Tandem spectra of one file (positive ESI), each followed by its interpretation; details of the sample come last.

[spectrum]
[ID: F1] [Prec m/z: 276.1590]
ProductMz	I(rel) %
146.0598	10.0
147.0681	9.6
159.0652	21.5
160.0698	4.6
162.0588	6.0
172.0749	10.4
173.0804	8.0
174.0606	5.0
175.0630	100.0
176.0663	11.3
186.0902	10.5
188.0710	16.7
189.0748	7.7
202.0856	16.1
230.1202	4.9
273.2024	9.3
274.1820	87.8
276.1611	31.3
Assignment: C16H22NO3+; most likely C16H21NO3 as [M+H]+. No structure assigned. Likely class: Quinolines and derivatives. Estimated probability 0.88. RT = 4.3 min.
Structure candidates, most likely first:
  2-heptyl-1,3-dihydroxyquinolin-4-one, CCCCCCCc1c(O)c(=O)c2ccccc2n1O as [M+H]+ (0.14)
  1-hydroxy-2-(7-hydroxyheptyl)quinolin-1-ium-4-ol, OCCCCCCCc1cc(O)c2ccccc2[n+]1O as [M+H]+ (0.11)
  3-hydroxy-2-(7-hydroxyheptyl)-1H-quinolin-4-one, OCCCCCCCc1nc2ccccc2c(O)c1O as [M+H]+ (in silico) (0.11)
  other (0.64)

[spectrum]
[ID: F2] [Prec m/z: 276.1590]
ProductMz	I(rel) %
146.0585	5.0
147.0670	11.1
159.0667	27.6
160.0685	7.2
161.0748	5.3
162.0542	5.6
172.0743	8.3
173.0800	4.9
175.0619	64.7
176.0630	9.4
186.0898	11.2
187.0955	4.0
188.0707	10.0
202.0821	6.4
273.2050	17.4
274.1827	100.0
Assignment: C16H22NO3+; most likely C16H21NO3 as [M+H]+. No structure assigned. RT = 4.4 min

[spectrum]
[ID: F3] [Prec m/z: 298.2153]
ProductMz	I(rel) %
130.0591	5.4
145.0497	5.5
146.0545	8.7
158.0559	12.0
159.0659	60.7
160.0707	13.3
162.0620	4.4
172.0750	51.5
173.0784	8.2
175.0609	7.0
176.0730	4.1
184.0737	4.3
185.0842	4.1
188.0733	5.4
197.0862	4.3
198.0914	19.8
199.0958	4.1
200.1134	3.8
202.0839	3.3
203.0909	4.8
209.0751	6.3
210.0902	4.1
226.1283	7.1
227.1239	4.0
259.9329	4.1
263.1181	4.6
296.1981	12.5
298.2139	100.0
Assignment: C20H28NO+; most likely C20H27NO as [M+H]+. No structure assigned. This scan alone may not settle the call. Estimated probability 0.81. RT = 4.4 min.
Structure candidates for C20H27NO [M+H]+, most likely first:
  2-undec-3-enyl-1H-quinolin-4-one, CCCCCCCC=CCCc1cc(=O)c2ccccc2[nH]1 (0.25)
  2-[(Z)-undec-4-enyl]-1H-quinolin-4-one, CCCCCCC=CCCCc1cc(=O)c2ccccc2[nH]1 (0.08)
  3-ethyl-2-non-1-enyl-1H-quinolin-4-one, CCCCCCCC=Cc1[nH]c2ccccc2c(=O)c1CC (0.03)
  other (0.64)

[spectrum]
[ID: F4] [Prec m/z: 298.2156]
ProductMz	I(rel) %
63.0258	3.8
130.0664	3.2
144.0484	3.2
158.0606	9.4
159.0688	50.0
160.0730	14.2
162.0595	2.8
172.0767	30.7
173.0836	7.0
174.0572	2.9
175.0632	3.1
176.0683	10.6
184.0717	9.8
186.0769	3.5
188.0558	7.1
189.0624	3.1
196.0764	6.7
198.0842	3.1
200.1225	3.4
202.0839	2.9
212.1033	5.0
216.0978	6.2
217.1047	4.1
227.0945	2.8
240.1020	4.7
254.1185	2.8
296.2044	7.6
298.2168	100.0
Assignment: C20H28NO+; most likely C20H27NO as [M+H]+. No structure assigned. This scan alone may not settle the call. Estimated probability 0.78. RT = 4.4 min.
Structure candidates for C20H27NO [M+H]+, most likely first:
  2-[(Z)-undec-4-enyl]-1H-quinolin-4-one, CCCCCCC=CCCCc1cc(=O)c2ccccc2[nH]1 (0.17)
  2-undec-3-enyl-1H-quinolin-4-one, CCCCCCCC=CCCc1cc(=O)c2ccccc2[nH]1 (0.03)
  other (0.80)

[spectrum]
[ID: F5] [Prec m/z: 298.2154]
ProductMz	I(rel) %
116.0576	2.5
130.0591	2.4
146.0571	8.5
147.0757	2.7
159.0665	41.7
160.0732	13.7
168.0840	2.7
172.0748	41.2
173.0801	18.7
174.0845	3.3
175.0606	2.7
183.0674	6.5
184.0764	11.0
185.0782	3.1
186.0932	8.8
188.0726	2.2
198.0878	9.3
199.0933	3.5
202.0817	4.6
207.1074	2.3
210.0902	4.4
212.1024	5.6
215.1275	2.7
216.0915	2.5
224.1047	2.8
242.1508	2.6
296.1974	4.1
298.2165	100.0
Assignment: C20H28NO+; most likely C20H27NO as [M+H]+. No structure assigned. This scan alone may not settle the call. Estimated probability 0.76. RT = 4.5 min

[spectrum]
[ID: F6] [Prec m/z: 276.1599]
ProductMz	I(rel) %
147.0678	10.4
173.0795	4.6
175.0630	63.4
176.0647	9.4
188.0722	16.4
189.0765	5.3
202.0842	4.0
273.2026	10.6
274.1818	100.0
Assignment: C16H22NO3+; most likely C16H21NO3 as [M+H]+. No structure assigned. RT = 4.5 min

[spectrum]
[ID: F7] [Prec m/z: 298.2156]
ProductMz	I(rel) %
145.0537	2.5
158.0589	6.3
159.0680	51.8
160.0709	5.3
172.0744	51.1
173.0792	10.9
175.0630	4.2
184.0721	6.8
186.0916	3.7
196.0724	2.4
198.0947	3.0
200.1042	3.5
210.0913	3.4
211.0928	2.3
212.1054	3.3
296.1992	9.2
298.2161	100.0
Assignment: Tentatively CCCCCCCCC=CCc1cc(=O)c2ccccc2[nH]1 or a related isomer (C20H27NO, [M+H]+). Likely class: Quinolines and derivatives. Estimated probability 0.51. RT = 4.6 min.
Structure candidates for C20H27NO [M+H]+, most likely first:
  CCCCCCCCC=CCc1cc(=O)c2ccccc2[nH]1 (0.51)
  2-[(E)-dec-1-enyl]-1-methylquinolin-4-one, CCCCCCCCC=Cc1cc(=O)c2ccccc2n1C (0.06)
  2-octyl-1-prop-1-enylquinolin-4-one, CC=Cn1c(CCCCCCCC)cc(=O)c2ccccc21 (0.04)
  other (0.39)

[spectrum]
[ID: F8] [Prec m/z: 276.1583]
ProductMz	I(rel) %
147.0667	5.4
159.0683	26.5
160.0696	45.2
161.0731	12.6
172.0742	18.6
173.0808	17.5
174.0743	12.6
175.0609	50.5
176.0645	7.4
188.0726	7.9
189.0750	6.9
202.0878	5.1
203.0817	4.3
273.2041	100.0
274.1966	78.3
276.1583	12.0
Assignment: Tentative composition C16H22NO3+. Some main peaks are unassigned, so the spectrum may be mixed. RT = 4.6 min

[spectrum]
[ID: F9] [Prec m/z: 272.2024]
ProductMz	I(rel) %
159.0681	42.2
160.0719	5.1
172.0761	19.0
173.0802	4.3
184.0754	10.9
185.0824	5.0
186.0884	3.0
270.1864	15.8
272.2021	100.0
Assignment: [M+H]+ of C18H25NO; probably 2-Nonylquinolin-4(1h)-One, CCCCCCCCCc1cc(=O)c2ccccc2[nH]1 or a near isomer. Likely class: Quinolines and derivatives. Estimated probability 0.83. RT = 4.6 min.
Structure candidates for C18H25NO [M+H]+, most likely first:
  2-Nonylquinolin-4(1h)-One, CCCCCCCCCc1cc(=O)c2ccccc2[nH]1 (0.33)
  3-methyl-2-octyl-1H-quinolin-4-one, CCCCCCCCc1[nH]c2ccccc2c(=O)c1C (0.04)
  other (0.63)

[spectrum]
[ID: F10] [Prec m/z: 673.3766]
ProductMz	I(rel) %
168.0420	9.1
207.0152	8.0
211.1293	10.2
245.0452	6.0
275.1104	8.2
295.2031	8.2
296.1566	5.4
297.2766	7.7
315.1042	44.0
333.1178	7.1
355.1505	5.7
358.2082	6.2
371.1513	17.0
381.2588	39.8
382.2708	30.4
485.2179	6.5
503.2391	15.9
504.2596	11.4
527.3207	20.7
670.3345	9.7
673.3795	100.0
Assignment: Mass differences fit C6H10O4 to 527.3207. Fragments: 381.2588 C20H38NaO5+, 371.1513 C14H27O11+. Tentatively Rha-Rha-C10-C10, CCCCCCCC(CC(=O)O)OC(=O)CC(CCCCCCC)OC1OC(C)C(O)C(O)C1OC1OC(C)C(O)C(O)C1O or a related isomer (C32H58O13, [M+Na]+). Likely class: Fatty Acyls. Estimated probability 0.61. RT = 4.6 min.
Structure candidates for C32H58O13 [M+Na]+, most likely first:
  Rha-Rha-C10-C10, CCCCCCCC(CC(=O)O)OC(=O)CC(CCCCCCC)OC1OC(C)C(O)C(O)C1OC1OC(C)C(O)C(O)C1O (0.61)
  CCCCCCCC(CC(=O)O)OC(=O)CC(CCCCCCC)OC1OC(C)C(O)C(OC2OC(C)C(O)C(O)C2O)C1O (0.06)
  CCCCCCCC(CC(=O)O)OC(=O)CC(CCCCCCC)OC1(OC2OC(C)C(O)C(O)C2O)COC(C)C(O)C1O (0.05)
  CCCCCC(C)C(CC(=O)O)OC(=O)CC(OC1OC(C)C(O)C(O)C1OC1OC(C)C(O)C(O)C1O)C(C)CCCCC (0.04)
  other (0.24)

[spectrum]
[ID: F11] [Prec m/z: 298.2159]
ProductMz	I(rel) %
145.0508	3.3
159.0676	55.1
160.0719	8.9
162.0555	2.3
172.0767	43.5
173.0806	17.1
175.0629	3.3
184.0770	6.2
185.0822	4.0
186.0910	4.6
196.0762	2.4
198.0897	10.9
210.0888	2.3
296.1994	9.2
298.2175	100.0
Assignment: Tentatively CCCCCCCCC=CCc1cc(=O)c2ccccc2[nH]1 or a related isomer (C20H27NO, [M+H]+). Likely class: Quinolines and derivatives. Estimated probability 0.51. RT = 4.7 min.
Structure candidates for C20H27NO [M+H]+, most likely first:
  CCCCCCCCC=CCc1cc(=O)c2ccccc2[nH]1 (0.51)
  2-[(E)-dec-1-enyl]-1-methylquinolin-4-one, CCCCCCCCC=Cc1cc(=O)c2ccccc2n1C (0.06)
  2-octyl-1-prop-1-enylquinolin-4-one, CC=Cn1c(CCCCCCCC)cc(=O)c2ccccc21 (0.04)
  other (0.39)

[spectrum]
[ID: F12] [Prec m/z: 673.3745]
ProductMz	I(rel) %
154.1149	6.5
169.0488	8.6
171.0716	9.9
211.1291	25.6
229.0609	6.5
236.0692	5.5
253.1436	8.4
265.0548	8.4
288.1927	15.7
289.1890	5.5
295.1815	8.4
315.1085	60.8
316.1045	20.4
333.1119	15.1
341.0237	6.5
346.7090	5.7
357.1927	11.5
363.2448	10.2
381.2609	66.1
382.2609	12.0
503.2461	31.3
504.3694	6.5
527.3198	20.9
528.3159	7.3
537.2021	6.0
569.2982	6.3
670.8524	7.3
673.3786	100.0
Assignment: Peaks explained: 357.1927 C18H29O7+, 211.1291 C10H20NaO3+. Tentatively Rha-Rha-C10-C10, CCCCCCCC(CC(=O)O)OC(=O)CC(CCCCCCC)OC1OC(C)C(O)C(O)C1OC1OC(C)C(O)C(O)C1O or a related isomer (C32H58O13, [M+Na]+). Estimated probability 0.63. RT = 4.7 min.
Structure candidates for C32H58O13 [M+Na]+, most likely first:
  Rha-Rha-C10-C10, CCCCCCCC(CC(=O)O)OC(=O)CC(CCCCCCC)OC1OC(C)C(O)C(O)C1OC1OC(C)C(O)C(O)C1O (0.63)
  CCCCCCCC(CC(=O)O)OC(=O)CC(CCCCCCC)OC1OC(C)C(O)C(OC2OC(C)C(O)C(O)C2O)C1O (0.06)
  CCCCCCCC(CC(=O)O)OC(=O)CC(CCCCCCC)OC1(OC2OC(C)C(O)C(O)C2O)COC(C)C(O)C1O (0.05)
  CCCCCC(C)C(CC(=O)O)OC(=O)CC(OC1OC(C)C(O)C(O)C1OC1OC(C)C(O)C(O)C1O)C(C)CCCCC (0.04)
  other (0.22)

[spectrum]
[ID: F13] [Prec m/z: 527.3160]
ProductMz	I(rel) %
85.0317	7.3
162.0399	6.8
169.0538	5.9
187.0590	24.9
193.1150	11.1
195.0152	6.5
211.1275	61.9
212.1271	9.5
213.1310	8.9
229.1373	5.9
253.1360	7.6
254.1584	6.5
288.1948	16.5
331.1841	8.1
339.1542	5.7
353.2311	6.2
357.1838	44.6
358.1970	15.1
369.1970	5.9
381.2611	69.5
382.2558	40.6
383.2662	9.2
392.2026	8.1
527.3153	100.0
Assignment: [M+Na]+ of C26H48O9; probably Rha-C10-C10, CCCCCCCC(CC(=O)O)OC(=O)CC(CCCCCCC)OC1OC(C)C(O)C(O)C1O or a near isomer. Estimated probability 0.79. RT = 4.7 min.
Structure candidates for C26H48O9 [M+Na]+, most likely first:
  Rha-C10-C10, CCCCCCCC(CC(=O)O)OC(=O)CC(CCCCCCC)OC1OC(C)C(O)C(O)C1O (0.44)
  CCCCCCCCC(OC(=O)CC(CCCCCCC)OC1OC(C)C(O)C(O)C1O)C(=O)O (0.04)
  other (0.52)

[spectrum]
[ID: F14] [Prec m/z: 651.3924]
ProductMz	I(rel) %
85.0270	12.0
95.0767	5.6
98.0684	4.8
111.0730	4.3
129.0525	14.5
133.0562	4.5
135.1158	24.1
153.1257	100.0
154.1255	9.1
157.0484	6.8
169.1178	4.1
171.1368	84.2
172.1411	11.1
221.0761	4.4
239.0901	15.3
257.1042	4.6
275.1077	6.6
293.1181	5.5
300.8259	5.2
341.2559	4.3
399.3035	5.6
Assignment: Tentatively Rha-Rha-C10-C10, CCCCCCCC(CC(=O)O)OC(=O)CC(CCCCCCC)OC1OC(C)C(O)C(O)C1OC1OC(C)C(O)C(O)C1O or a related isomer (C32H58O13, [M+H]+). Likely class: Fatty Acyls. Estimated probability 0.59. RT = 4.7 min.
Structure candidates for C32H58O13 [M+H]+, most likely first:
  Rha-Rha-C10-C10, CCCCCCCC(CC(=O)O)OC(=O)CC(CCCCCCC)OC1OC(C)C(O)C(O)C1OC1OC(C)C(O)C(O)C1O (0.59)
  CCCCCCCC(CC(=O)O)OC(=O)CC(CCCCCCC)OC1OC(C)C(O)C(OC2OC(C)C(O)C(O)C2O)C1O (0.12)
  other (0.29)

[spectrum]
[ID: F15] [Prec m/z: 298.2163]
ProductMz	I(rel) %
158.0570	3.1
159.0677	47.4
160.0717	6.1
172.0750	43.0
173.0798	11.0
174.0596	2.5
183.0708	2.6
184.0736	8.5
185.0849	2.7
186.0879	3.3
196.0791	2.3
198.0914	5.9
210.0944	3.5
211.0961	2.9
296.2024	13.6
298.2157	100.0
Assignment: Main product ions: 198.0914 C13H12NO+, 184.0736 C12H10NO+, 172.0750 C11H10NO+. Tentatively CCCCCCCCC=CCc1cc(=O)c2ccccc2[nH]1 or a related isomer (C20H27NO, [M+H]+). Likely class: Quinolines and derivatives. Estimated probability 0.51. RT = 4.8 min.
Structure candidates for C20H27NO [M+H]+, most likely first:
  CCCCCCCCC=CCc1cc(=O)c2ccccc2[nH]1 (0.51)
  2-[(E)-dec-1-enyl]-1-methylquinolin-4-one, CCCCCCCCC=Cc1cc(=O)c2ccccc2n1C (0.06)
  2-octyl-1-prop-1-enylquinolin-4-one, CC=Cn1c(CCCCCCCC)cc(=O)c2ccccc21 (0.04)
  other (0.39)

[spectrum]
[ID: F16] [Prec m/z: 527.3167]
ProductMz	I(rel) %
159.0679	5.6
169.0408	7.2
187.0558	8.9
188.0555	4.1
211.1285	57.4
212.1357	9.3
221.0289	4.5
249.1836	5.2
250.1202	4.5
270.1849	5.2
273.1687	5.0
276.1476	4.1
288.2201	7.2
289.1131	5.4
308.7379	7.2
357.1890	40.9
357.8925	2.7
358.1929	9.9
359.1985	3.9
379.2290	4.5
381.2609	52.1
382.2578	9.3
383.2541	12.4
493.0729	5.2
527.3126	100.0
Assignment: Mass differences fit C6H10O4 to 381.2609. Assigned ions: 379.2290 C18H35O8+, 211.1285 C10H20NaO3+. [M+Na]+ of C26H48O9; probably Rha-C10-C10, CCCCCCCC(CC(=O)O)OC(=O)CC(CCCCCCC)OC1OC(C)C(O)C(O)C1O or a near isomer. Estimated probability 0.78. RT = 4.8 min.
Structure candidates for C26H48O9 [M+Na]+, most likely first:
  Rha-C10-C10, CCCCCCCC(CC(=O)O)OC(=O)CC(CCCCCCC)OC1OC(C)C(O)C(O)C1O (0.78)
  other (0.22)

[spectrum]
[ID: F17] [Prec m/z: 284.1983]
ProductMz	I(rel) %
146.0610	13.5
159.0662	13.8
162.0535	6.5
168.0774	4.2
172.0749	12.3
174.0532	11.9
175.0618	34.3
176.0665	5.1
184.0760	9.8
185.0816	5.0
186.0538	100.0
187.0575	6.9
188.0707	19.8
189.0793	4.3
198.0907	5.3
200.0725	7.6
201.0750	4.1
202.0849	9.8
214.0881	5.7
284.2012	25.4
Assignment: Likely calcium adduct ion: CaC13H30N3O+. Estimated probability 0.91. RT = 4.8 min

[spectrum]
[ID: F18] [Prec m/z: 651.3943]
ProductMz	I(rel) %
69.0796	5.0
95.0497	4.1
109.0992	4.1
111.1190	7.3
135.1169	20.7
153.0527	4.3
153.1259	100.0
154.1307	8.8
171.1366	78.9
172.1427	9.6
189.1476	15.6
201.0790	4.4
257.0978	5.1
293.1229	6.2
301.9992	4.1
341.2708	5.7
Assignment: Tentatively Rha-Rha-C10-C10, CCCCCCCC(CC(=O)O)OC(=O)CC(CCCCCCC)OC1OC(C)C(O)C(O)C1OC1OC(C)C(O)C(O)C1O or a related isomer (C32H58O13, [M+H]+). Likely class: Fatty Acyls. Estimated probability 0.59. RT = 4.8 min.
Structure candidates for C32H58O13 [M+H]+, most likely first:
  Rha-Rha-C10-C10, CCCCCCCC(CC(=O)O)OC(=O)CC(CCCCCCC)OC1OC(C)C(O)C(O)C1OC1OC(C)C(O)C(O)C1O (0.59)
  CCCCCCCC(CC(=O)O)OC(=O)CC(CCCCCCC)OC1OC(C)C(O)C(OC2OC(C)C(O)C(O)C2O)C1O (0.12)
  other (0.29)

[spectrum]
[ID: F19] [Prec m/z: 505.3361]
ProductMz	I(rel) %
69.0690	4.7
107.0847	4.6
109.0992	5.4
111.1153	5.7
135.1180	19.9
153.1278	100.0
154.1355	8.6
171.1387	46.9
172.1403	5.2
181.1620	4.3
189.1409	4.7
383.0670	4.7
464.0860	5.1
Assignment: Assigned ions: 171.1387 C10H19O2+, 153.1278 C10H17O+. [M+H]+ of C26H48O9; probably Rha-C10-C10, CCCCCCCC(CC(=O)O)OC(=O)CC(CCCCCCC)OC1OC(C)C(O)C(O)C1O or a near isomer. Likely class: Fatty Acyls. Estimated probability 0.76. RT = 4.8 min.
Structure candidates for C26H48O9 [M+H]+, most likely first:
  Rha-C10-C10, CCCCCCCC(CC(=O)O)OC(=O)CC(CCCCCCC)OC1OC(C)C(O)C(O)C1O (0.76)
  other (0.24)

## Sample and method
Organism or sample type: Pseudomonas aeruginosa
Instrument: microTOF LC
Preparation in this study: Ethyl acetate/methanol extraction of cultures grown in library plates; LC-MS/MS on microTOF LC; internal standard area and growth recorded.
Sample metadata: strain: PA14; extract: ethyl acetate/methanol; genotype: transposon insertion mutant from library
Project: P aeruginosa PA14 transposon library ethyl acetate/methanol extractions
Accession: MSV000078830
